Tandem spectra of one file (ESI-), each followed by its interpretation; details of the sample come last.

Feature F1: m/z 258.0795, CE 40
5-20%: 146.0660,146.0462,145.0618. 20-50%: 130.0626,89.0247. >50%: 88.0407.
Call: No formula scored well. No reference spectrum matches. The spectrum may be mixed. Retention 1.3 min.

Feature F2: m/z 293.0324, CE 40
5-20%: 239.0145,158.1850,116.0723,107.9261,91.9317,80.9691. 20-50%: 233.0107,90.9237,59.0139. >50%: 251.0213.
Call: Neutral losses: C2H2O to 251.0213, C2H4O2 to 233.0107. Ranked ion formulas (unconfirmed): C14H13O3S2- (45% of fragment height). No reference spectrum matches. Retention 1.4 min.

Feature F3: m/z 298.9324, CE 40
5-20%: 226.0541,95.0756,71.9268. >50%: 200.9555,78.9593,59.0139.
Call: Likely inorganic or metal-containing ion. Retention 1.4 min.

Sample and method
Source: Mus musculus
MS platform: Thermo Q Exactive HF hybrid Orbitrap
Study design: Metabolomics of the anterior cingulate cortex of two autism mouse models (Shank3b knockout and FMR1 knockout) compared with their wild-type controls. The design has four mice per genotype plus pooled QC runs.
Genotype: wild type
Material: anterior cingulate cortex
Strain: FVB129 (wild-type control for FMR1)
Sample: chromatography: Reversed phase; Thermo Hypersil GOLD aQ (100 x 2.1mm,1.9um); sample source: Anterior Cingulate Cortex
Dataset: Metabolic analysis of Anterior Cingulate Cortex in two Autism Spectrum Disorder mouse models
